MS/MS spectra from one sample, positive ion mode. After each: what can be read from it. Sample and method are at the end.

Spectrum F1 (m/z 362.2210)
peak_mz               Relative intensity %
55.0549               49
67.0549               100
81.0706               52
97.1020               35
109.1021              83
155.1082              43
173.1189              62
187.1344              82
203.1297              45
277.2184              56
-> Best ion formula, uncertain: C21H32NO2S+. This ion alone may not settle the call. Retention time: 390 s.
Peak formulas, by exact mass: 277.2184 C18H29O2+ loss of C3H3NS; 155.1082 C9H15O2+; 109.1021 C8H13+; 97.1020 C7H13+; 81.0706 C6H9+; 67.0549 C5H7+; 55.0549 C4H7+

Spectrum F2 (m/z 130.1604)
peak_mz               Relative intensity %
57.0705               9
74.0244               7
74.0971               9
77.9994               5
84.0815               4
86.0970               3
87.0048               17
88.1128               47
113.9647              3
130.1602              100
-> The ion is C8H20N+. Class: Organonitrogen compounds. A better scan would help confirm this. Retention time: 387 s.
Peak formulas, by exact mass: 130.1602 C8H20N+ precursor; 88.1128 C5H14N+ loss of C3H6; 86.0970 C5H12N+ loss of C3H8; 74.0971 C4H12N+ loss of C4H8; 57.0705 C4H9+ loss of C4H11N

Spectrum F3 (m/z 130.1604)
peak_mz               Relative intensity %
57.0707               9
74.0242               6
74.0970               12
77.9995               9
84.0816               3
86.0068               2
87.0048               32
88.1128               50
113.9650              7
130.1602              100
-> The ion is C8H20N+. Class: Organonitrogen compounds. A better scan would help confirm this. Retention time: 394 s.
Peak formulas, by exact mass: 130.1602 C8H20N+ precursor; 88.1128 C5H14N+ loss of C3H6; 74.0970 C4H12N+ loss of C4H8; 57.0707 C4H9+ loss of C4H11N

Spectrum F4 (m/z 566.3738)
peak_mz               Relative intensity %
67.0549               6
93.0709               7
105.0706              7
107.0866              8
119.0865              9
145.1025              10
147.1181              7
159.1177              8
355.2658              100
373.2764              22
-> Likely formula C31H48O8 ([M+NH4]+, ion C31H52NO8+). Class: Steroids and steroid derivatives. Retention time: 389 s.
Peak formulas, by exact mass: 373.2764 C24H37O3+ loss of C7H15NO5; 355.2658 C24H35O2+; 159.1177 C12H15+; 147.1181 C11H15+; 145.1025 C11H13+; 119.0865 C9H11+; 107.0866 C8H11+; 105.0706 C8H9+; 93.0709 C7H9+; 67.0549 C5H7+

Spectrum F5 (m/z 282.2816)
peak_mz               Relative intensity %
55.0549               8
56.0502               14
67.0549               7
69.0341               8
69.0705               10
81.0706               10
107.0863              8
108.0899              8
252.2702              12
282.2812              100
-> Likely formula C18H35NO ([M+H]+, ion C18H36NO+). Retention time: 407 s.
Structure candidates for C18H35NO [M+H]+, most likely first: azacyclooctadecane-2-carbaldehyde, O=CC1CCCCCCCCCCCCCCCCN1, p=0.06; something else, p=0.94
Peak formulas, by exact mass: 282.2812 C18H36NO+ precursor; 252.2702 C17H34N+ loss of CH2O; 107.0863 C8H11+ loss of C10H25NO; 81.0706 C6H9+; 69.0705 C5H9+; 69.0341 C4H5O+; 67.0549 C5H7+; 56.0502 C3H6N+; 55.0549 C4H7+

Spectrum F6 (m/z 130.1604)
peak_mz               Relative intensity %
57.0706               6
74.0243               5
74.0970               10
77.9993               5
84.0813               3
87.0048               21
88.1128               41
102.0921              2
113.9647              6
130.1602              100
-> The ion is C8H20N+. Class: Organonitrogen compounds. A better scan would help confirm this. Retention time: 391 s.
Peak formulas, by exact mass: 130.1602 C8H20N+ precursor; 88.1128 C5H14N+ loss of C3H6; 74.0970 C4H12N+ loss of C4H8; 57.0706 C4H9+ loss of C4H11N

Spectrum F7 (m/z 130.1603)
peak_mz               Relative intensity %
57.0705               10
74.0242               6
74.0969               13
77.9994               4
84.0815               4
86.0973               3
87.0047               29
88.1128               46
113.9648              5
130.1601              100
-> The ion is C8H20N+. A better scan would help confirm this. Retention time: 407 s.
Peak formulas, by exact mass: 130.1601 C8H20N+ precursor; 88.1128 C5H14N+ loss of C3H6; 86.0973 C5H12N+ loss of C3H8; 74.0969 C4H12N+ loss of C4H8; 57.0705 C4H9+ loss of C4H11N

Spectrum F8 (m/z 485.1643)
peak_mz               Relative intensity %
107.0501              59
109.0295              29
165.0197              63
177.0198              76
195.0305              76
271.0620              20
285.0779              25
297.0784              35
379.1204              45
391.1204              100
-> Likely formula C29H24O7 ([M+H]+, ion C29H25O7+). A better scan would help confirm this. Retention time: 401 s.
Peak formulas, by exact mass: 391.1204 C23H19O6+ loss of C6H6O; 379.1204 C22H19O6+ loss of C7H6O; 297.0784 C17H13O5+ loss of C12H12O2; 285.0779 C16H13O5+; 271.0620 C15H11O5+; 195.0305 C9H7O5+; 177.0198 C9H5O4+; 165.0197 C8H5O4+; 109.0295 C6H5O2+; 107.0501 C7H7O+

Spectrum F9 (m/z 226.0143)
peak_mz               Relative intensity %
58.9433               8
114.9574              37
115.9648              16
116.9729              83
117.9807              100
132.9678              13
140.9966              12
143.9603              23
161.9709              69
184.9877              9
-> Reads as inorganic or metal-containing ion. Retention time: 400 s.

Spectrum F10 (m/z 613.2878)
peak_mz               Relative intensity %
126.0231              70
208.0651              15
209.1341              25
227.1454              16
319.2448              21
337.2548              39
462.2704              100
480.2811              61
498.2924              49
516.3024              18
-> Tentatively 3-Sulfocholyltaurine, CC(CCC(=O)NCCS(=O)(=O)O)C1CCC2C3C(O)CC4CC(OS(=O)(=O)O)CCC4(C)C3CC(O)C12C or a related isomer (C26H45NO10S2, [M+NH4]+). Class: Steroids and steroid derivatives. Retention time: 393 s.
Structure candidates for C26H45NO10S2 [M+NH4]+, most likely first: 3-Sulfocholyltaurine, CC(CCC(=O)NCCS(=O)(=O)O)C1CCC2C3C(O)CC4CC(OS(=O)(=O)O)CCC4(C)C3CC(O)C12C, p=0.26; CC(CCC(=O)NCCS(=O)(=O)O)C1CCC2C3C(OS(=O)(=O)O)CC4CC(O)CCC4(C)C3CC(O)C12C, p=0.16; something else, p=0.58
Peak formulas, by exact mass: 516.3024 C26H46NO7S+ loss of H3NO3S; 498.2924 C23H48NO6S2+ loss of C3HNO4; 208.0651 C7H14NO4S+; 126.0231 C2H8NO3S+

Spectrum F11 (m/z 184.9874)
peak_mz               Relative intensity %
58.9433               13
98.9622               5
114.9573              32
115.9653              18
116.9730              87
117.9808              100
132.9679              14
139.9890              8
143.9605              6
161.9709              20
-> Reads as inorganic or metal-containing ion. Retention time: 387 s.

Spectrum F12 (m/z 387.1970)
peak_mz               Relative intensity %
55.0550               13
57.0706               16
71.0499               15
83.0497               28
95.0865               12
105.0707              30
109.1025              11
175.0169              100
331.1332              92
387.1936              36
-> Best ion formula, uncertain: C21H27N2O5+. A better scan would help confirm this. Retention time: 407 s.
Peak formulas, by exact mass: 387.1936 C21H27N2O5+ precursor; 331.1332 C17H19N2O5+ loss of C4H8; 109.1025 C8H13+; 105.0707 C8H9+; 95.0865 C7H11+; 83.0497 C5H7O+; 71.0499 C4H7O+; 57.0706 C4H9+; 55.0550 C4H7+

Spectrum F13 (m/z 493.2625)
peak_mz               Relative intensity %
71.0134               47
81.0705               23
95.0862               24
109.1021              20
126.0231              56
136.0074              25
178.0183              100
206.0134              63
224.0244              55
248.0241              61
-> By mass alone: 71.0134 C3H3O2+. Retention time: 396 s.

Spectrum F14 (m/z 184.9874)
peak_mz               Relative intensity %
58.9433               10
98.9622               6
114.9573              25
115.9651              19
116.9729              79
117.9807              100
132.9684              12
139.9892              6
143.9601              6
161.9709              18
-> Reads as inorganic or metal-containing ion. Retention time: 391 s.

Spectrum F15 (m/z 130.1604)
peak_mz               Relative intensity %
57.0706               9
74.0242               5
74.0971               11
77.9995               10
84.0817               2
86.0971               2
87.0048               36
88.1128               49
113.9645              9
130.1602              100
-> The ion is C8H20N+. A better scan would help confirm this. Retention time: 411 s.
Peak formulas, by exact mass: 130.1602 C8H20N+ precursor; 88.1128 C5H14N+ loss of C3H6; 74.0971 C4H12N+ loss of C4H8; 57.0706 C4H9+ loss of C4H11N

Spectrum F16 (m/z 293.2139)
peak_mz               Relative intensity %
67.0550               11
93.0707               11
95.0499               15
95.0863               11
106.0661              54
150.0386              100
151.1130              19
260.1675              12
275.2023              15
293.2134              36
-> Best ion formula, uncertain: C18H29O3+. Much of the strong signal is not assigned to this ion. Retention time: 411 s.

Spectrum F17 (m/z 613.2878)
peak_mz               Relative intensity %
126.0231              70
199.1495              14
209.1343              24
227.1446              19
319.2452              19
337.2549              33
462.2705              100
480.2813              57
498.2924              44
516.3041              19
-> Tentatively 3-Sulfocholyltaurine, CC(CCC(=O)NCCS(=O)(=O)O)C1CCC2C3C(O)CC4CC(OS(=O)(=O)O)CCC4(C)C3CC(O)C12C or a related isomer (C26H45NO10S2, [M+NH4]+). Class: Steroids and steroid derivatives. Retention time: 408 s.
Structure candidates for C26H45NO10S2 [M+NH4]+, most likely first: 3-Sulfocholyltaurine, CC(CCC(=O)NCCS(=O)(=O)O)C1CCC2C3C(O)CC4CC(OS(=O)(=O)O)CCC4(C)C3CC(O)C12C, p=0.26; CC(CCC(=O)NCCS(=O)(=O)O)C1CCC2C3C(OS(=O)(=O)O)CC4CC(O)CCC4(C)C3CC(O)C12C, p=0.16; something else, p=0.58
Peak formulas, by exact mass: 516.3041 C26H46NO7S+ loss of H3NO3S; 498.2924 C23H48NO6S2+ loss of C3HNO4; 227.1446 C16H19O+; 199.1495 C15H19+; 126.0231 C2H8NO3S+

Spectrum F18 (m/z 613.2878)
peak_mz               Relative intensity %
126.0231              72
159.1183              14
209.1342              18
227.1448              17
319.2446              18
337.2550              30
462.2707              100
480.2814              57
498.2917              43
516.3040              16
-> Tentatively 3-Sulfocholyltaurine, CC(CCC(=O)NCCS(=O)(=O)O)C1CCC2C3C(O)CC4CC(OS(=O)(=O)O)CCC4(C)C3CC(O)C12C or a related isomer (C26H45NO10S2, [M+NH4]+). Class: Steroids and steroid derivatives. Retention time: 397 s.
Structure candidates for C26H45NO10S2 [M+NH4]+, most likely first: 3-Sulfocholyltaurine, CC(CCC(=O)NCCS(=O)(=O)O)C1CCC2C3C(O)CC4CC(OS(=O)(=O)O)CCC4(C)C3CC(O)C12C, p=0.26; CC(CCC(=O)NCCS(=O)(=O)O)C1CCC2C3C(OS(=O)(=O)O)CC4CC(O)CCC4(C)C3CC(O)C12C, p=0.16; something else, p=0.58
Peak formulas, by exact mass: 516.3040 C26H46NO7S+ loss of H3NO3S; 498.2917 C23H48NO6S2+ loss of C3HNO4; 227.1448 C16H19O+; 159.1183 C12H15+; 126.0231 C2H8NO3S+

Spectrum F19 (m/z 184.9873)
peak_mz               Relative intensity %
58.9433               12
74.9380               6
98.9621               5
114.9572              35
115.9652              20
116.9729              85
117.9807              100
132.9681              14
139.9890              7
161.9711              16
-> Reads as inorganic or metal-containing ion. Retention time: 407 s.

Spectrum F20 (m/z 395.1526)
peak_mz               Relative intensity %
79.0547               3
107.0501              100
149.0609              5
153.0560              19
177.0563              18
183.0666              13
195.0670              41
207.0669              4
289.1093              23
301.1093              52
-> Tentatively COc1cc(O)c(Cc2ccccc2O)c(O)c1C(=O)CCc1ccc(O)cc1 (C23H22O6, [M+H]+). Class: Diarylheptanoids. Retention time: 398 s.
Structure candidates for C23H22O6 [M+H]+, most likely first: COc1cc(O)c(Cc2ccccc2O)c(O)c1C(=O)CCc1ccc(O)cc1, p=0.60; something else, p=0.40
Peak formulas, by exact mass: 301.1093 C17H17O5+ loss of C6H6O; 289.1093 C16H17O5+ loss of C7H6O; 195.0670 C10H11O4+; 183.0666 C9H11O4+; 177.0563 C10H9O3+; 153.0560 C8H9O3+; 149.0609 C9H9O2+; 107.0501 C7H7O+

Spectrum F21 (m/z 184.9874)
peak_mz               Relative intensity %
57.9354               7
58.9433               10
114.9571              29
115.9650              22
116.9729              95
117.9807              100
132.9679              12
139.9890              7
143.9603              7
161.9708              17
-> Reads as inorganic or metal-containing ion. Retention time: 403 s.

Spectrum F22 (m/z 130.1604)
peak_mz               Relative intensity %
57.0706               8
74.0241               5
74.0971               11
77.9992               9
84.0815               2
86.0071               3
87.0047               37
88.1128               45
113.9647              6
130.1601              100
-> The ion is C8H20N+. Class: Organonitrogen compounds. A better scan would help confirm this. Retention time: 403 s.
Peak formulas, by exact mass: 130.1601 C8H20N+ precursor; 88.1128 C5H14N+ loss of C3H6; 74.0971 C4H12N+ loss of C4H8; 57.0706 C4H9+ loss of C4H11N

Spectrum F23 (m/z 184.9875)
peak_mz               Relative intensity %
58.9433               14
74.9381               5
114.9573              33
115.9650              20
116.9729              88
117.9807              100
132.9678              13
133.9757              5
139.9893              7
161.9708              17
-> Reads as inorganic or metal-containing ion. Retention time: 394 s.

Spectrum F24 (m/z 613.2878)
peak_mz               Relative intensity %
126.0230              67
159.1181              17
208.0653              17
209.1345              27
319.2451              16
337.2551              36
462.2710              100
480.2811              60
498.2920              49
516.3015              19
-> Tentatively 3-Sulfocholyltaurine, CC(CCC(=O)NCCS(=O)(=O)O)C1CCC2C3C(O)CC4CC(OS(=O)(=O)O)CCC4(C)C3CC(O)C12C or a related isomer (C26H45NO10S2, [M+NH4]+). Class: Steroids and steroid derivatives. Retention time: 401 s.
Structure candidates for C26H45NO10S2 [M+NH4]+, most likely first: 3-Sulfocholyltaurine, CC(CCC(=O)NCCS(=O)(=O)O)C1CCC2C3C(O)CC4CC(OS(=O)(=O)O)CCC4(C)C3CC(O)C12C, p=0.26; CC(CCC(=O)NCCS(=O)(=O)O)C1CCC2C3C(OS(=O)(=O)O)CC4CC(O)CCC4(C)C3CC(O)C12C, p=0.16; something else, p=0.58
Peak formulas, by exact mass: 516.3015 C26H46NO7S+ loss of H3NO3S; 498.2920 C23H48NO6S2+ loss of C3HNO4; 208.0653 C7H14NO4S+; 159.1181 C12H15+; 126.0230 C2H8NO3S+

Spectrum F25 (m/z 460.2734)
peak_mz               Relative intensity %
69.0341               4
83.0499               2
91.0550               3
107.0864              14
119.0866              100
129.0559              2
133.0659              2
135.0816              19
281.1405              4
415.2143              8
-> Best ion formula, uncertain: C26H38NO6+. A better scan would help confirm this. Retention time: 406 s.
Peak formulas, by exact mass: 415.2143 C24H31O6+ loss of C2H7N; 281.1405 C15H21O5+ loss of C11H17NO; 135.0816 C9H11O+; 119.0866 C9H11+; 107.0864 C8H11+; 69.0341 C4H5O+

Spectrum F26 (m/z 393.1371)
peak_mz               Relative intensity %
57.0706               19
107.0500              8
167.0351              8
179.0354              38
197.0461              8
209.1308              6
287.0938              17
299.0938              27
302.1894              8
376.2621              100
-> The ion is C23H21O6+. Class: Diarylheptanoids. Retention time: 392 s.
Peak formulas, by exact mass: 299.0938 C17H15O5+ loss of C6H6O; 287.0938 C16H15O5+ loss of C7H6O; 197.0461 C9H9O5+ loss of C14H12O; 179.0354 C9H7O4+; 167.0351 C8H7O4+; 107.0500 C7H7O+; 57.0706 C4H9+

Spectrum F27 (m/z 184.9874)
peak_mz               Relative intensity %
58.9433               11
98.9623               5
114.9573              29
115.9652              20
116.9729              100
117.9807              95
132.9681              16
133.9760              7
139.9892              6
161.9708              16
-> Reads as inorganic or metal-containing ion. Retention time: 411 s.

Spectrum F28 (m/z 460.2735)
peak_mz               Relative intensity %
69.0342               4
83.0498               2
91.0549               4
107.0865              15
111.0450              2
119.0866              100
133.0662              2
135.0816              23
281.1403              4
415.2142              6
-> Best ion formula, uncertain: C26H38NO6+. A better scan would help confirm this. Retention time: 410 s.
Peak formulas, by exact mass: 415.2142 C24H31O6+ loss of C2H7N; 135.0816 C9H11O+; 119.0866 C9H11+; 107.0865 C8H11+; 69.0342 C4H5O+

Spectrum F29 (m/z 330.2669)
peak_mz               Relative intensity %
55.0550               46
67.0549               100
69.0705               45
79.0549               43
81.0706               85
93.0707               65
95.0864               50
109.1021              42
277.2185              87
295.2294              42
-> Likely formula C18H32O4 ([M+NH4]+, ion C18H36NO4+). A better scan would help confirm this. Retention time: 412 s.
Peak formulas, by exact mass: 295.2294 C18H31O3+ loss of H2O + NH3; 277.2185 C18H29O2+ loss of 2 H2O + NH3; 109.1021 C8H13+; 95.0864 C7H11+; 93.0707 C7H9+; 81.0706 C6H9+; 79.0549 C6H7+; 69.0705 C5H9+; 67.0549 C5H7+; 55.0550 C4H7+

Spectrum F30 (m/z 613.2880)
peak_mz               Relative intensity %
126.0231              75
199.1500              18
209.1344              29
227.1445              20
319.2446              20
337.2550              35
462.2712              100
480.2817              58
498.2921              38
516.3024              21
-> Tentatively 3-Sulfocholyltaurine, CC(CCC(=O)NCCS(=O)(=O)O)C1CCC2C3C(O)CC4CC(OS(=O)(=O)O)CCC4(C)C3CC(O)C12C or a related isomer (C26H45NO10S2, [M+NH4]+). Class: Steroids and steroid derivatives. Retention time: 385 s.
Structure candidates for C26H45NO10S2 [M+NH4]+, most likely first: 3-Sulfocholyltaurine, CC(CCC(=O)NCCS(=O)(=O)O)C1CCC2C3C(O)CC4CC(OS(=O)(=O)O)CCC4(C)C3CC(O)C12C, p=0.26; CC(CCC(=O)NCCS(=O)(=O)O)C1CCC2C3C(OS(=O)(=O)O)CC4CC(O)CCC4(C)C3CC(O)C12C, p=0.16; something else, p=0.58
Peak formulas, by exact mass: 516.3024 C26H46NO7S+ loss of H3NO3S; 498.2921 C23H48NO6S2+ loss of C3HNO4; 227.1445 C16H19O+; 199.1500 C15H19+; 126.0231 C2H8NO3S+

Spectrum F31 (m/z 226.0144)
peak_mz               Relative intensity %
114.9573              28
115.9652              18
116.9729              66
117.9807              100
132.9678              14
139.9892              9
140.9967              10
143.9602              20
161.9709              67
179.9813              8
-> Reads as inorganic or metal-containing ion. Retention time: 410 s.

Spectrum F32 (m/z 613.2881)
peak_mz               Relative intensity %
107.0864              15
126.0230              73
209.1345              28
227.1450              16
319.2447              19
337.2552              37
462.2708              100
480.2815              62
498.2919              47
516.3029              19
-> Tentatively 3-Sulfocholyltaurine, CC(CCC(=O)NCCS(=O)(=O)O)C1CCC2C3C(O)CC4CC(OS(=O)(=O)O)CCC4(C)C3CC(O)C12C or a related isomer (C26H45NO10S2, [M+NH4]+). Class: Steroids and steroid derivatives. Retention time: 389 s.
Structure candidates for C26H45NO10S2 [M+NH4]+, most likely first: 3-Sulfocholyltaurine, CC(CCC(=O)NCCS(=O)(=O)O)C1CCC2C3C(O)CC4CC(OS(=O)(=O)O)CCC4(C)C3CC(O)C12C, p=0.26; CC(CCC(=O)NCCS(=O)(=O)O)C1CCC2C3C(OS(=O)(=O)O)CC4CC(O)CCC4(C)C3CC(O)C12C, p=0.16; something else, p=0.58
Peak formulas, by exact mass: 516.3029 C26H46NO7S+ loss of H3NO3S; 498.2919 C23H48NO6S2+ loss of C3HNO4; 227.1450 C16H19O+; 126.0230 C2H8NO3S+; 107.0864 C8H11+

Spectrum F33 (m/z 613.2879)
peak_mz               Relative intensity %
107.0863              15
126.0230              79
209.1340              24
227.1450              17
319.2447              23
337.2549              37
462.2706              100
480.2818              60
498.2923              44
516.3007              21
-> Tentatively 3-Sulfocholyltaurine, CC(CCC(=O)NCCS(=O)(=O)O)C1CCC2C3C(O)CC4CC(OS(=O)(=O)O)CCC4(C)C3CC(O)C12C or a related isomer (C26H45NO10S2, [M+NH4]+). Class: Steroids and steroid derivatives. Retention time: 412 s.
Structure candidates for C26H45NO10S2 [M+NH4]+, most likely first: 3-Sulfocholyltaurine, CC(CCC(=O)NCCS(=O)(=O)O)C1CCC2C3C(O)CC4CC(OS(=O)(=O)O)CCC4(C)C3CC(O)C12C, p=0.26; CC(CCC(=O)NCCS(=O)(=O)O)C1CCC2C3C(OS(=O)(=O)O)CC4CC(O)CCC4(C)C3CC(O)C12C, p=0.16; something else, p=0.58
Peak formulas, by exact mass: 516.3007 C26H46NO7S+ loss of H3NO3S; 498.2923 C23H48NO6S2+ loss of C3HNO4; 227.1450 C16H19O+; 126.0230 C2H8NO3S+; 107.0863 C8H11+

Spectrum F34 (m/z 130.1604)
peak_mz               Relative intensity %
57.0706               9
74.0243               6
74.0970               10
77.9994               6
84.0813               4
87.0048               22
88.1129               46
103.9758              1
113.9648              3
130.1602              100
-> The ion is C8H20N+. Class: Organonitrogen compounds. A better scan would help confirm this. Retention time: 398 s.
Peak formulas, by exact mass: 130.1602 C8H20N+ precursor; 88.1129 C5H14N+ loss of C3H6; 74.0970 C4H12N+ loss of C4H8; 57.0706 C4H9+ loss of C4H11N

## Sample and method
Organism or sample type: Mus musculus
Acquired on: Q Exactive
Title: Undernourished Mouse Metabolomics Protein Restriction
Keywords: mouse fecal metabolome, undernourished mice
